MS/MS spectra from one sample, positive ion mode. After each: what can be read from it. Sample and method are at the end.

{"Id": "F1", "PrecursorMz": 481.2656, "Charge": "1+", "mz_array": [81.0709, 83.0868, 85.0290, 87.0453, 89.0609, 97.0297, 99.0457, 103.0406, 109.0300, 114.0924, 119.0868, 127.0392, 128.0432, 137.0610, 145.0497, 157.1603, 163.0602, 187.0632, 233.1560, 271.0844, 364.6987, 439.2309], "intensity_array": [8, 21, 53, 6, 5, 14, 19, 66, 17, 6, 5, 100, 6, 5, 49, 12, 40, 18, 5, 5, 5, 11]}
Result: Mass differences fit C12H20O10 to 157.1603. By mass alone: 114.0924 C6H12NO+, 85.0290 C4H5O2+, 81.0709 C6H9+. No confident formula. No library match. It comes off at 3.6 min.

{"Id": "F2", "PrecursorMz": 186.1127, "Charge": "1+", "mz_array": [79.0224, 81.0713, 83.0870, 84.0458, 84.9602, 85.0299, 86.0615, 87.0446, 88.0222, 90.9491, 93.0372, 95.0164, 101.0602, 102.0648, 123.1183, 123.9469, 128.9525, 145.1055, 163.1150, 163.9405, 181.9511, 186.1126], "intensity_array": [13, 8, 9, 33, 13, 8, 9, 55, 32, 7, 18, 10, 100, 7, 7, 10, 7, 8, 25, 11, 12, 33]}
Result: Best ion formula, uncertain: C9H16NO3+. It comes off at 3.6 min.

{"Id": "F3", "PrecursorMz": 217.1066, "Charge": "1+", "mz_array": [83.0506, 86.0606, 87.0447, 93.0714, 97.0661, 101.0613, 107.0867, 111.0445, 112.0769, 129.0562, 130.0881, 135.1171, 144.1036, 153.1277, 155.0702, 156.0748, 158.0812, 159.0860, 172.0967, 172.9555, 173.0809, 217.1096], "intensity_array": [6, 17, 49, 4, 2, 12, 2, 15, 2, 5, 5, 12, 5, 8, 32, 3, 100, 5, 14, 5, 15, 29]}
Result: Best ion formula, uncertain: C9H14N4NaO+. The call may need more than this one scan. It comes off at 3.6 min.

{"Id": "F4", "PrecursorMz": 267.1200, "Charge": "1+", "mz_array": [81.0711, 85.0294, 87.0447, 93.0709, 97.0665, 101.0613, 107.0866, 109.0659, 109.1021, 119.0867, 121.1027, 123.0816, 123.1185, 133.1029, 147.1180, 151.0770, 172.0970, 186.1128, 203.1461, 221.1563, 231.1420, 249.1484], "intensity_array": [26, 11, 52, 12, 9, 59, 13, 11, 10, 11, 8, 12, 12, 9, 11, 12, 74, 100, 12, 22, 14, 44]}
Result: By mass alone: 123.0816 C8H11O+, 109.1021 C8H13+, 109.0659 C7H9O+, 107.0866 C8H11+, 93.0709 C7H9+, 87.0447 C4H7O2+, 85.0294 C4H5O2+. No confident formula. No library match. It comes off at 3.6 min.

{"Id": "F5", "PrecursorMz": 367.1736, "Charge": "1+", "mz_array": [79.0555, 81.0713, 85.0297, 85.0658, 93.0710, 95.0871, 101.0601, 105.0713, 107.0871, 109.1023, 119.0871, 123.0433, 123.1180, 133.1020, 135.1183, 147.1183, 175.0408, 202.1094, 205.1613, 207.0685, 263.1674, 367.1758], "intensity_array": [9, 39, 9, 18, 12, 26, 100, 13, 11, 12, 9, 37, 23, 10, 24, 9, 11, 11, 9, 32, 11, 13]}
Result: Best ion formula, uncertain: C19H27O7+. The call may need more than this one scan. It comes off at 3.6 min.

{"Id": "F6", "PrecursorMz": 478.2652, "Charge": "1+", "mz_array": [81.0340, 81.0705, 82.0739, 85.0290, 95.0861, 97.0289, 99.0445, 103.0393, 109.0287, 127.0391, 128.0426, 133.0666, 137.1325, 145.0495, 146.0549, 163.0601, 164.0658, 165.0914, 187.0602, 271.0858, 307.1020, 447.3464], "intensity_array": [12, 79, 7, 51, 11, 13, 15, 56, 17, 100, 6, 4, 17, 50, 5, 49, 4, 5, 5, 5, 10, 6], "label": ["C5H5O+", "C6H9+", "", "C4H5O2+", "C7H11+", "C5H5O2+", "C5H7O2+", "C4H7O3+", "C6H5O2+", "C6H7O3+", "", "", "C10H17+", "C6H9O4+", "", "C6H11O5+", "", "C10H13O2+", "C8H11O5+", "", "C12H19O9+", ""]}
Result: [M+NH4]+ of C22H36O10; a weak lead is C=CC(C)(CCC=C(C)C)OC1OC(COC(=O)CC(C)(O)CC(=O)O)C(O)C(O)C1O or something close to it. (p = 0.51). It comes off at 3.6 min.
Ranked candidates for C22H36O10 [M+NH4]+: 0.37 C=CC(C)(CCC=C(C)C)OC1OC(COC(=O)CC(C)(O)CC(=O)O)C(O)C(O)C1O | 0.03 CC(C)=CCCC(C)=CCOC1OC(COC(=O)CC(C)(O)CC(=O)O)C(O)C(O)C1O (in silico) | 0.60 other

{"Id": "F7", "PrecursorMz": 231.0503, "Charge": "1+", "mz_array": [81.0341, 85.0290, 86.0606, 87.0082, 87.0446, 88.0487, 97.0289, 99.0456, 101.0611, 105.0197, 109.0300, 127.0407, 130.0880, 133.0659, 158.0835, 171.0670, 172.0968, 173.1027, 174.1297, 231.0531], "intensity_array": [7, 7, 5, 5, 100, 1, 11, 5, 2, 2, 6, 8, 3, 1, 8, 1, 56, 3, 1, 2], "label": ["C5H5O+", "C4H5O2+", "", "C3H3O3+", "C4H7O2+", "", "C5H5O2+", "", "", "", "", "", "", "", "", "", "", "", "", "C9H11O7+ (precursor)"]}
Result: Best ion formula, uncertain: C9H11O7+. (p = 0.66). It comes off at 3.6 min.
Ranked candidates for C9H14O9 [M+H-2H2O]+: 0.27 O=C(O)CC(=O)OCC1OC(O)C(O)C(O)C1O | 0.73 other

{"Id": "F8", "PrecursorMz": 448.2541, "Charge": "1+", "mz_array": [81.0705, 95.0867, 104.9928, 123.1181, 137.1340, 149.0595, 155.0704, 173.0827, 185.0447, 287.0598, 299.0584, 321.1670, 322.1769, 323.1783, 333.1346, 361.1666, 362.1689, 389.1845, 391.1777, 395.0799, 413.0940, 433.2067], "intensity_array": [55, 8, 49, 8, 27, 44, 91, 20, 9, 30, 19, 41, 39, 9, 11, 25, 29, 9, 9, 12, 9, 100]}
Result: By mass alone: 81.0705 C6H9+. No confident formula. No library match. It comes off at 3.6 min.

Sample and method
Sample origin: Zea mays
Mass spectrometer: Q-Exactive
Study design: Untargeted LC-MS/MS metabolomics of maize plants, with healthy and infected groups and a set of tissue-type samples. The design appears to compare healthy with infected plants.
Health: infected
Method: Q-Exactive LC-MS/MS
Data set: 3D-Maize I
